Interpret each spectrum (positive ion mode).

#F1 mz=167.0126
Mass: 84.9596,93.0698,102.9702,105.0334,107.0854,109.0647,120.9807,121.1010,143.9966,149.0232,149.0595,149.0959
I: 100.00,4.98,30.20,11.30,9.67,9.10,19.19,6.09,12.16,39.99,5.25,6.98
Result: Reads as inorganic or metal-containing ion. This scan alone may not settle the call. Confidence 0.78. Retention 1.3 min.

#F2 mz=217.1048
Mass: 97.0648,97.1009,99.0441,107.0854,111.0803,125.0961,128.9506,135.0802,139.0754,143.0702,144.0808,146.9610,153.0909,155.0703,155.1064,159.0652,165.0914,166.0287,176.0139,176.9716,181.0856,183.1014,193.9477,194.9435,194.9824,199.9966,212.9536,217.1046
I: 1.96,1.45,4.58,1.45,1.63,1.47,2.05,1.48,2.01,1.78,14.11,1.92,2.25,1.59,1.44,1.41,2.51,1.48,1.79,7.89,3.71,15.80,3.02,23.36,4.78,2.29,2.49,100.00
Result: By mass alone: 159.0652 C7H11O4+, 155.1064 C9H15O2+, 143.0702 C7H11O3+, 107.0854 C8H11+, 97.1009 C7H13+. Retention 1.2 min.

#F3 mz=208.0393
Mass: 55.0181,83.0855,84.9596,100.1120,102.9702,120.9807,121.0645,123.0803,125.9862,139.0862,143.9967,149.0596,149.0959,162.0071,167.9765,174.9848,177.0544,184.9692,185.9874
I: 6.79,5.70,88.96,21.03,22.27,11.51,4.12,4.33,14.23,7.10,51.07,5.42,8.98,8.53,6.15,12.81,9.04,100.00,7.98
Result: By mass alone: 55.0181 C3H3O+. Retention 1.3 min.

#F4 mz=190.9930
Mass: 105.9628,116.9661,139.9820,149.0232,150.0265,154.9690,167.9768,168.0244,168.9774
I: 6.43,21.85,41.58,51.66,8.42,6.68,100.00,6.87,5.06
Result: Reads as inorganic or metal-containing ion. Confidence 0.80. Retention 1.4 min.

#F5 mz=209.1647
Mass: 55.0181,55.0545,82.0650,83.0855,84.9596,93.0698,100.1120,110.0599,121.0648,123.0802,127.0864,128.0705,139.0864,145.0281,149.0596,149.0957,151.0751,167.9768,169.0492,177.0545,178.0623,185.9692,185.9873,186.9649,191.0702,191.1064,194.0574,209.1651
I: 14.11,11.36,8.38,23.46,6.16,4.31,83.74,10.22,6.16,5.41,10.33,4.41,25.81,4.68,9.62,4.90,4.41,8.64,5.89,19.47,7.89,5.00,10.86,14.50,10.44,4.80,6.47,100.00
ion: C3H3O+ loss of C9H18N2,C4H7+ loss of C8H14N2O,C5H8N+ loss of C7H13NO,C6H11+ loss of C6H10N2O,-,C7H9+ loss of C5H12N2O,C6H14N+ loss of C6H7NO,C6H8NO+ loss of C6H13N,C8H9O+ loss of C4H12N2,C8H11O+ loss of C4H10N2,C6H11N2O+ loss of C6H10,-,C7H11N2O+ loss of C5H10,-,-,C10H13O+ loss of C2H8N2,-,-,-,-,-,-,-,-,-,-,-,C12H21N2O+ (precursor)
Result: Tentative composition C12H21N2O+. Confidence 0.79. Retention 1.3 min.

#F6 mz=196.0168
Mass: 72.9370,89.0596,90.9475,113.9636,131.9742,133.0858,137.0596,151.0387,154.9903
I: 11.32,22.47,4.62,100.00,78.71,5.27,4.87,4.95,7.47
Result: Probably not a sample metabolite as such: iron adduct ion, FeC6H10N3O+. Confidence 0.73. Retention 1.2 min.

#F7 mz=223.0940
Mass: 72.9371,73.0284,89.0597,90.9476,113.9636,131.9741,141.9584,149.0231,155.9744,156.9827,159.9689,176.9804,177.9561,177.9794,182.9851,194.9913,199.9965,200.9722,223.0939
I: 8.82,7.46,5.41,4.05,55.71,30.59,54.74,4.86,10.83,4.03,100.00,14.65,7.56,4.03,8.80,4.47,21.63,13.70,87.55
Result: Tentative composition C10H16NaO4+. This ion alone may not settle the call. Some main peaks are unassigned, so the spectrum may be mixed. Retention 1.3 min.

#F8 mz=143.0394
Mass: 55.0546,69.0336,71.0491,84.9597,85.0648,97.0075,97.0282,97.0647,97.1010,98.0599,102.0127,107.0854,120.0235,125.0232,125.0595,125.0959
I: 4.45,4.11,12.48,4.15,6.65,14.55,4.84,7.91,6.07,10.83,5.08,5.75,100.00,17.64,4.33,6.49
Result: By mass alone: 98.0599 C5H8NO+, 97.0647 C6H9O+, 71.0491 C4H7O+. Retention 1.4 min.

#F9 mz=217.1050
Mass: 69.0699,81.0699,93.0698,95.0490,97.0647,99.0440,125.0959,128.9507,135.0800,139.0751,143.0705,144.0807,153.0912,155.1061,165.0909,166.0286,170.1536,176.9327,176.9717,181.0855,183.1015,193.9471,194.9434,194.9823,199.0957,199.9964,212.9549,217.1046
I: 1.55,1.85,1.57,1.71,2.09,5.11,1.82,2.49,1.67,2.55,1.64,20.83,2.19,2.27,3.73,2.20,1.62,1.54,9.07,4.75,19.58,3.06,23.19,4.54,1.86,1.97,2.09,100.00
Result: By mass alone: 155.1061 C9H15O2+, 143.0705 C7H11O3+, 125.0959 C8H13O+, 97.0647 C6H9O+, 95.0490 C6H7O+, 93.0698 C7H9+, 81.0699 C6H9+. Retention 1.4 min.

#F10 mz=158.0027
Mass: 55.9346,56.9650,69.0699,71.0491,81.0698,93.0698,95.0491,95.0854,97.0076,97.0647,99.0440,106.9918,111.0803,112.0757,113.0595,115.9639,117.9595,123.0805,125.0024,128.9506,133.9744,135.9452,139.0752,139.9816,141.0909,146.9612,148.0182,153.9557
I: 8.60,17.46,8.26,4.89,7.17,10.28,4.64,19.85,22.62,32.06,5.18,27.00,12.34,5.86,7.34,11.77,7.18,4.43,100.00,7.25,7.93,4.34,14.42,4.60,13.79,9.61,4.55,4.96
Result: No confident match or formula. Retention 1.3 min.

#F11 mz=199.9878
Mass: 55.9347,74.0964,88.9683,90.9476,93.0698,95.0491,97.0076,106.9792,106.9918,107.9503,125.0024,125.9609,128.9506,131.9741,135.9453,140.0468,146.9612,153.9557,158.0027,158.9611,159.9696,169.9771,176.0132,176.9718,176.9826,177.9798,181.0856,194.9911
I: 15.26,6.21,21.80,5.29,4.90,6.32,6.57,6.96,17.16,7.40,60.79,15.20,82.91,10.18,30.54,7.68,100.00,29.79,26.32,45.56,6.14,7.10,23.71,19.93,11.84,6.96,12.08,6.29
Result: Probably not a sample metabolite as such: iron adduct ion, FeC5H8N2O3+. Confidence 0.95. Retention 1.3 min.

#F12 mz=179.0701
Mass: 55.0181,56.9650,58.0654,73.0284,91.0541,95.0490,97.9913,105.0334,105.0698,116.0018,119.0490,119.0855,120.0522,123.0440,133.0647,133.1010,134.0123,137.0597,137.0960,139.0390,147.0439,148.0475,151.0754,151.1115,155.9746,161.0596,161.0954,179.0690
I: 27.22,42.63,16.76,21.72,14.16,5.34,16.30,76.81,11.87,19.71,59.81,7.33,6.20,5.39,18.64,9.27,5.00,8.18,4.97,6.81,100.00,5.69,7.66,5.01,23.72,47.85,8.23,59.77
ion: C3H3O+ loss of C7H8O2,-,-,C3H5O2+ loss of C7H6O,C7H7+ loss of C3H4O3,C6H7O+ loss of C4H4O2,-,C7H5O+ loss of C3H6O2,C8H9+ loss of C2H2O3,-,C8H7O+ loss of C2H4O2,-,-,C7H7O2+ loss of C3H4O,C9H9O+ loss of CH2O2,-,-,C8H9O2+ loss of C2H2O,-,C7H7O3+ loss of C3H4,C9H7O2+ loss of CH4O,-,C9H11O2+ loss of CO,-,-,C10H9O2+ loss of H2O,-,C10H11O3+ (precursor)
Result: Likely formula C10H10O3 ([M+H]+, ion C10H11O3+). Confidence 0.81. Retention 1.3 min.

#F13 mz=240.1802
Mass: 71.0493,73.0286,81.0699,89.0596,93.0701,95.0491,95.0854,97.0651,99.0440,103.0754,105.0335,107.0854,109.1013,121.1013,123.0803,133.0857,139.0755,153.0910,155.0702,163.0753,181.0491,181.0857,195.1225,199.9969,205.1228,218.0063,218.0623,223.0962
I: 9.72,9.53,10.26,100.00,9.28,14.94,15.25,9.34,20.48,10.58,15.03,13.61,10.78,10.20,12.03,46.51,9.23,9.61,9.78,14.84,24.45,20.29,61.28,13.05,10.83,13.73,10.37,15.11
ion: C4H7O+ loss of C6H19NO4,C3H5O2+ loss of C7H21NO3,C6H9+ loss of C4H17NO5,C4H9O2+ loss of C6H17NO3,C7H9+ loss of C3H17NO5,C6H7O+ loss of C4H19NO4,C7H11+ loss of C3H15NO5,C6H9O+ loss of C4H17NO4,C5H7O2+ loss of C5H19NO3,C5H11O2+ loss of C5H15NO3,-,C8H11+ loss of C2H15NO5,C8H13+ loss of C2H13NO5,C9H13+ loss of CH13NO5,C8H11O+ loss of C2H15NO4,-,-,-,-,-,-,-,C8H19O5+ loss of C2H7N,-,-,-,-,-
Result: Likely formula C10H22O5 ([M+NH4]+, ion C10H26NO5+). This scan alone may not settle the call. Confidence 0.81. Retention 1.3 min.

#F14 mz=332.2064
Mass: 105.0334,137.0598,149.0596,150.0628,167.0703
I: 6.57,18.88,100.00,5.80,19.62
ion: C7H5O+,C8H9O2+ loss of C8H21NO4,C9H9O2+ loss of C7H21NO4,-,C9H11O3+ loss of C7H19NO3
Result: Likely formula C16H26O6 ([M+NH4]+, ion C16H30NO6+). This scan alone may not settle the call. Confidence 0.72. Retention 1.3 min.

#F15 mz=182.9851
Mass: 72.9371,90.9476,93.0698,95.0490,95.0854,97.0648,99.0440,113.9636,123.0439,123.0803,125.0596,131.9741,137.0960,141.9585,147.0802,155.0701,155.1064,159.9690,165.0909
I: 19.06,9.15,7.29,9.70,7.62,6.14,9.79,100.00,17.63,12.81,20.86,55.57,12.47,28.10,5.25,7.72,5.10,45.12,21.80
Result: Probably not a sample metabolite as such: iron adduct ion, FeC5H7N2O2+. This scan alone may not settle the call. Confidence 0.92. Retention 1.3 min.

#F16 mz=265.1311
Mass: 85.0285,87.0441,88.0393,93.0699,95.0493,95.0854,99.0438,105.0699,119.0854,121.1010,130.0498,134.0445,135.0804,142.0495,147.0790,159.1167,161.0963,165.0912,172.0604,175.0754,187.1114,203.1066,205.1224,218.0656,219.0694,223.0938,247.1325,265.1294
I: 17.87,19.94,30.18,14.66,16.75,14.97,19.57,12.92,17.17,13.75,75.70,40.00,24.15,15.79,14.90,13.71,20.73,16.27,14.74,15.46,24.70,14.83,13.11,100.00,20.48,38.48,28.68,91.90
ion: C4H5O2+ loss of C8H17KN2,C4H7O2+ loss of C8H15KN2,C3H6NO2+ loss of C9H16KN,C7H9+ loss of C5H13KN2O2,C6H7O+ loss of C6H15KN2O,C7H11+ loss of C5H11KN2O2,C5H7O2+ loss of C7H15KN2,C8H9+ loss of C4H13KN2O2,C9H11+ loss of C3H11KN2O2,C9H13+ loss of C3H9KN2O2,-,-,C9H11O+ loss of C3H11KN2O,-,-,C12H15+ loss of H7KN2O2,C11H13O+ loss of CH9KN2O,C10H13O2+ loss of C2H9KN2,-,-,-,-,-,-,-,-,-,C12H22KN2O2+ (precursor)
Result: Tentative composition C12H22KN2O2+. This ion alone may not settle the call. Confidence 0.63. Retention 1.3 min.

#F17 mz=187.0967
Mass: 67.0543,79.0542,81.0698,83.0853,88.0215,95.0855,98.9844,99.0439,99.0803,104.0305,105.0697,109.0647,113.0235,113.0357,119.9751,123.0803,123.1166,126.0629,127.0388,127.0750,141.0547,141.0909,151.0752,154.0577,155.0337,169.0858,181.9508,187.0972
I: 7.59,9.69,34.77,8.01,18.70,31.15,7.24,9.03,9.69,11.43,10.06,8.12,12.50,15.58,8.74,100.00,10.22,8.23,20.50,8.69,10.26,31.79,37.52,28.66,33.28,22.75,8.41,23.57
ion: C5H7+ loss of C4H8O4,C6H7+ loss of C3H8O4,C6H9+ loss of C3H6O4,C6H11+ loss of C3H4O4,-,C7H11+ loss of C2H4O4,-,C5H7O2+ loss of C4H8O2,C6H11O+ loss of C3H4O3,-,C8H9+ loss of CH6O4,C7H9O+ loss of C2H6O3,C5H5O3+ loss of C4H10O,-,-,C8H11O+ loss of CH2O2 + H2O,-,-,C6H7O3+ loss of C3H8O,C7H11O2+ loss of C2H4O2,C7H9O3+ loss of C2H6O,C8H13O2+ loss of CH2O2,C9H11O2+ loss of 2 H2O,-,-,C9H13O3+ loss of H2O,-,C9H15O4+ (precursor)
Result: Likely formula C9H14O4 ([M+H]+, ion C9H15O4+). Confidence 0.85. Retention 1.2 min.

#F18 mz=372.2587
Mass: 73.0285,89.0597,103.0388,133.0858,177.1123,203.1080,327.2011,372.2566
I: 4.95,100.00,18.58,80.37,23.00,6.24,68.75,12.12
ion: C3H5O2+,C4H9O2+,C4H7O3+,C6H13O3+,C8H17O4+ loss of C8H21NO4,-,C14H31O8+ loss of C2H7N,C16H38NO8+ (precursor)
Result: Likely formula C16H34O8 ([M+NH4]+, ion C16H38NO8+). Likely class: Organooxygen compounds. Confidence 0.85. Retention 1.3 min.
Chance of each structure for C16H34O8 [M+NH4]+: CCOCCOCCOCCOCCOCCOCCOCCO (30%); CCC(O)COCCOCCOCCOCCOCCOCCO (5%); not listed (65%)

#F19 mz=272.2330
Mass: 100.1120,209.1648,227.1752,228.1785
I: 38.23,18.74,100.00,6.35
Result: Ranked ion formulas (unconfirmed): C14H30N3O2+ 0.78. The first would be C14H29N3O2 as [M+H]+. Under C14H30N3O2+: fragment formulas: 227.1752 C12H23N2O2+, 209.1648 C12H21N2O+, 100.1120 C6H14N+. Losses from the precursor: C2H7N to 227.1752. Retention 1.2 min.

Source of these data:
Source given for the study: built environment
Acquired on: Q Exactive
This injection: method: C18 positive ESI Q Exactive Plus; material: vinyl surface swab; surface location: floor_addIfOfficeOrLab; setting: office building; extract: 50% ethanol
Data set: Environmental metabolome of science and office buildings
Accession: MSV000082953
